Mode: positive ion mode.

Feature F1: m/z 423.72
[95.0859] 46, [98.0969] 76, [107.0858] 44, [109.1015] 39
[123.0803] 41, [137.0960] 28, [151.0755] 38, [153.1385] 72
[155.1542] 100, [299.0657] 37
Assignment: By mass alone: 155.1542 C9H19N2+, 153.1385 C9H17N2+, 109.1015 C8H13+, 107.0858 C8H11+, 98.0969 C6H12N+, 95.0859 C7H11+. No formula scored well. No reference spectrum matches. Retention 7.4 min.

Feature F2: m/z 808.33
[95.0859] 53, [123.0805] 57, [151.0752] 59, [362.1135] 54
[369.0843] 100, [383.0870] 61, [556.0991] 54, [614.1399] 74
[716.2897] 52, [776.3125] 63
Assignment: By mass alone: 123.0805 C8H11O+, 95.0859 C7H11+. No formula scored well. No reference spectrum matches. Retention 7.1 min.

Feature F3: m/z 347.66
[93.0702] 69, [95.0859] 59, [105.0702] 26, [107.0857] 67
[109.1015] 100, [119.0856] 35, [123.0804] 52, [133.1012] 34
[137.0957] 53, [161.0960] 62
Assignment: By mass alone: 133.1012 C10H13+, 123.0804 C8H11O+, 119.0856 C9H11+, 109.1015 C8H13+, 107.0857 C8H11+, 105.0702 C8H9+, 95.0859 C7H11+, 93.0702 C7H9+. No formula scored well. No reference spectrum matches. Retention 7.0 min.

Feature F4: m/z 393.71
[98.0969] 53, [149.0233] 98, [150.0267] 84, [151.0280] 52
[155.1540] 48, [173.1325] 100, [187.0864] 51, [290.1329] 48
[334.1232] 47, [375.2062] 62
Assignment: By mass alone: 173.1325 C13H17+, 155.1540 C9H19N2+, 98.0969 C6H12N+. No formula scored well. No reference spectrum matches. Retention 6.2 min.

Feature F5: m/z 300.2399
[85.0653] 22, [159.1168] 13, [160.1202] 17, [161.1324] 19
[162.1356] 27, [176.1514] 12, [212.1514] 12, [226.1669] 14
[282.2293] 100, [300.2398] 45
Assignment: Composition C21H31O+; not identified further. What was isolated is the M+1 isotope of that ion. Retention 6.4 min.

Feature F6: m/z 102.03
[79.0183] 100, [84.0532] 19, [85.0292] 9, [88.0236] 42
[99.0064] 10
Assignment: By mass alone: 85.0292 C4H5O2+. No formula scored well. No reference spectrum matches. Retention 6.8 min.

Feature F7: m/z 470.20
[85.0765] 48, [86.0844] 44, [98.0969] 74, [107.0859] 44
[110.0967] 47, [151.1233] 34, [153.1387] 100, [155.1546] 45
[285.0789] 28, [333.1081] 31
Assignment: By mass alone: 155.1546 C9H19N2+, 153.1387 C9H17N2+, 151.1233 C9H15N2+, 110.0967 C7H12N+, 107.0859 C8H11+, 98.0969 C6H12N+, 85.0765 C4H9N2+. No formula scored well. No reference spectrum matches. Retention 7.4 min.

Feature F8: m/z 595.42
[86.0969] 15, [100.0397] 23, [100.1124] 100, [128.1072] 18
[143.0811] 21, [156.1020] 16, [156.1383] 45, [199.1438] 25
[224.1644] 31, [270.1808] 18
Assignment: By mass alone: 156.1383 C9H18NO+, 156.1020 C8H14NO2+, 143.0811 C6H11N2O2+, 128.1072 C7H14NO+, 100.1124 C6H14N+, 100.0397 C4H6NO2+, 86.0969 C5H12N+. No formula scored well. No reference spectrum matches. Retention 7.4 min.

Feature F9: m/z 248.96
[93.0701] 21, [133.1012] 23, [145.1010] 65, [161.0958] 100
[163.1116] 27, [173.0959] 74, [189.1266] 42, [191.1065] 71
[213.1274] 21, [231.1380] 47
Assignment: No formula scored well. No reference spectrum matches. Retention 6.4 min.

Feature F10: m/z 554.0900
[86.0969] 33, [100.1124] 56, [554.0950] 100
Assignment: By mass alone: 100.1124 C6H14N+, 86.0969 C5H12N+. No formula scored well. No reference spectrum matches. Retention 6.1 min.

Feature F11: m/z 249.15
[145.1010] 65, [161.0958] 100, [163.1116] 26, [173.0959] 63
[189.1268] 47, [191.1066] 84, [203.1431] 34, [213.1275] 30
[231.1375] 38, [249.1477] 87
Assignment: By mass alone: 145.1010 C11H13+. No formula scored well. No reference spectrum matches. Retention 6.5 min.

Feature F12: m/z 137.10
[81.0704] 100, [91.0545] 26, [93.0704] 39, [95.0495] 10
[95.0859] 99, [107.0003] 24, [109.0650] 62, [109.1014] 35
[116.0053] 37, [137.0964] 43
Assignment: No formula scored well. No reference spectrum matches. Retention 6.4 min.

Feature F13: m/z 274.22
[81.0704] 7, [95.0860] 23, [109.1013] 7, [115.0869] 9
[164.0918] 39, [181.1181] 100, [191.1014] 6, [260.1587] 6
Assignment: No formula scored well. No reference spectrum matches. Retention 6.0 min.

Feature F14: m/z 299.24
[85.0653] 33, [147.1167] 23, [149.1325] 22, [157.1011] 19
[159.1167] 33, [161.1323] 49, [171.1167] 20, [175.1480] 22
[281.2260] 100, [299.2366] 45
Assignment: By mass alone: 85.0653 C5H9O+. No formula scored well. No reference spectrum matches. Retention 6.3 min.

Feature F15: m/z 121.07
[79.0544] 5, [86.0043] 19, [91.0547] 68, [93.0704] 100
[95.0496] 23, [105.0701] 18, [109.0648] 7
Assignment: No formula scored well. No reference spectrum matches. Retention 6.6 min.

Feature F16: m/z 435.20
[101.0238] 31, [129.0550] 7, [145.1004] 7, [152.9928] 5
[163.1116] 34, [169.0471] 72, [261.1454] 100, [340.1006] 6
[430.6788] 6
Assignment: By mass alone: 145.1004 C11H13+, 129.0550 C6H9O3+, 101.0238 C4H5O3+. No formula scored well. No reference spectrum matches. Retention 6.7 min.

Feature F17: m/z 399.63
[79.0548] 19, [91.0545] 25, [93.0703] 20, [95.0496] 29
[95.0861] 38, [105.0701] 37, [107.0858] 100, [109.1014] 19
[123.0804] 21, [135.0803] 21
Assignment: By mass alone: 123.0804 C8H11O+, 109.1014 C8H13+, 107.0858 C8H11+, 105.0701 C8H9+, 95.0861 C7H11+, 95.0496 C6H7O+, 93.0703 C7H9+, 91.0545 C7H7+, 79.0548 C6H7+. No formula scored well. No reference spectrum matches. Retention 6.4 min.

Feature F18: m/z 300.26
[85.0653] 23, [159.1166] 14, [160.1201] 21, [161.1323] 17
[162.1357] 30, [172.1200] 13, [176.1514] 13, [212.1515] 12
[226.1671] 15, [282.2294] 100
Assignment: By mass alone: 85.0653 C5H9O+. No formula scored well. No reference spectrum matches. Retention 6.3 min.

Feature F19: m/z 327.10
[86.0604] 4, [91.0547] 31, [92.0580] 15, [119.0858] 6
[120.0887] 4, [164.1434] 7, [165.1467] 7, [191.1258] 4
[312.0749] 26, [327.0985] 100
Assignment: By mass alone: 164.1434 C11H18N+, 119.0858 C9H11+, 91.0547 C7H7+, 86.0604 C4H8NO+. No formula scored well. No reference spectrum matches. Retention 7.4 min.

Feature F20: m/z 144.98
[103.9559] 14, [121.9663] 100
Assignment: Likely inorganic or metal-containing ion. Retention 6.4 min.

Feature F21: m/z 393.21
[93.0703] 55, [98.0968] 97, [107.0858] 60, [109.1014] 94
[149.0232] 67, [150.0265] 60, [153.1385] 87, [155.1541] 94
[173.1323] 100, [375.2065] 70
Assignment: By mass alone: 173.1323 C13H17+, 155.1541 C9H19N2+, 153.1385 C9H17N2+, 109.1014 C8H13+, 107.0858 C8H11+, 98.0968 C6H12N+, 93.0703 C7H9+. No formula scored well. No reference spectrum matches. Retention 6.0 min.

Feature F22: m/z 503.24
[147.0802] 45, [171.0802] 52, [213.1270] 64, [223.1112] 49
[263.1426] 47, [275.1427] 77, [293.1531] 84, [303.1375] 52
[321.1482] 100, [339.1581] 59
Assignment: No formula scored well. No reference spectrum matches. Retention 6.2 min.

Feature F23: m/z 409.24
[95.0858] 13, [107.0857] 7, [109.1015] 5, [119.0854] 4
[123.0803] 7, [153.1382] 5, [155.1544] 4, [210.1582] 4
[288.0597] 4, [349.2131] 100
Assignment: By mass alone: 153.1382 C9H17N2+, 109.1015 C8H13+, 107.0857 C8H11+, 95.0858 C7H11+. No formula scored well. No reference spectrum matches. Retention 6.5 min.

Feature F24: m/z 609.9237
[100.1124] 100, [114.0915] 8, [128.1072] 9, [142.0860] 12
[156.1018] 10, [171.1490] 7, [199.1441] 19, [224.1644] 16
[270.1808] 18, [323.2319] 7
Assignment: By mass alone: 128.1072 C7H14NO+, 114.0915 C6H12NO+, 100.1124 C6H14N+. No formula scored well. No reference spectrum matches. Retention 6.3 min.

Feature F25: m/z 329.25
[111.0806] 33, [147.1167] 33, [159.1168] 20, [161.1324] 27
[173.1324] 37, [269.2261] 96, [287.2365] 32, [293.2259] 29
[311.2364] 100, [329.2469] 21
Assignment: By mass alone: 111.0806 C7H11O+. No formula scored well. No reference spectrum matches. Retention 6.8 min.

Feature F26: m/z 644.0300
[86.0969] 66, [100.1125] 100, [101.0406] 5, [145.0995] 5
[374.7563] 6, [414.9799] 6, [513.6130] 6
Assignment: By mass alone: 100.1125 C6H14N+, 86.0969 C5H12N+. No formula scored well. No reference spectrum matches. Retention 6.2 min.

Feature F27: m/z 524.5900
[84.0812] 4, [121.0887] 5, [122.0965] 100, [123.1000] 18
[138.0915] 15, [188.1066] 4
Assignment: By mass alone: 138.0915 C8H12NO+, 122.0965 C8H12N+. No formula scored well. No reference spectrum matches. Retention 6.3 min.

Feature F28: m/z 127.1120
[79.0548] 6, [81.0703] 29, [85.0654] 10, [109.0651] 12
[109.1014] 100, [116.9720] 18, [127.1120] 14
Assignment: By mass alone: 109.1014 C8H13+, 85.0654 C5H9O+, 81.0703 C6H9+. No formula scored well. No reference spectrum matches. Retention 7.2 min.

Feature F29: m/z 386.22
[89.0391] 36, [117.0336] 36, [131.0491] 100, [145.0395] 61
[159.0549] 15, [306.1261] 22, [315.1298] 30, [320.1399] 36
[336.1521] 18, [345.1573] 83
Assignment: By mass alone: 89.0391 C7H5+. No formula scored well. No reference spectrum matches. Retention 6.1 min.

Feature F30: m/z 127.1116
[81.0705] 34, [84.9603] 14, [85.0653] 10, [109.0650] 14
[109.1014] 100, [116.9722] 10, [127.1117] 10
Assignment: By mass alone: 109.1014 C8H13+, 85.0653 C5H9O+, 81.0705 C6H9+. No formula scored well. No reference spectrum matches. Retention 6.5 min.

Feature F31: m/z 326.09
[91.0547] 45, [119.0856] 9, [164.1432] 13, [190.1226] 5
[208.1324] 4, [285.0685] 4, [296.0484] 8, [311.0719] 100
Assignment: By mass alone: 119.0856 C9H11+, 91.0547 C7H7+. No formula scored well. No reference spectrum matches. Retention 7.4 min.

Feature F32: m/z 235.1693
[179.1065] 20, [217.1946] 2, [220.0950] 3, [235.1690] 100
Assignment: No formula scored well. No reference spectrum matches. Retention 6.6 min.

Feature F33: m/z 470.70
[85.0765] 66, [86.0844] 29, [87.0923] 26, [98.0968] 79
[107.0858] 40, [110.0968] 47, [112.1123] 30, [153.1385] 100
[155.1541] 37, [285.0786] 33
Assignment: By mass alone: 155.1541 C9H19N2+, 153.1385 C9H17N2+, 112.1123 C7H14N+, 110.0968 C7H12N+, 107.0858 C8H11+, 98.0968 C6H12N+, 87.0923 C4H11N2+, 85.0765 C4H9N2+. No formula scored well. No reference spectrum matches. Retention 7.4 min.

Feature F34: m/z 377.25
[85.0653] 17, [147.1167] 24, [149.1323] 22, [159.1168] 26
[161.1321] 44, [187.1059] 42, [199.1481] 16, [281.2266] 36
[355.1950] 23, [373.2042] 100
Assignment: By mass alone: 161.1321 C12H17+, 159.1168 C12H15+, 149.1323 C11H17+, 147.1167 C11H15+, 85.0653 C5H9O+. No formula scored well. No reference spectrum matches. Retention 6.3 min.

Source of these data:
Acquired on: Q Exactive
Run details: method: Q Exactive; dose: 10 uM; material: mixture of 137 standard compounds; run type: standard
Data set: 137 Standarts QE No Background
MassIVE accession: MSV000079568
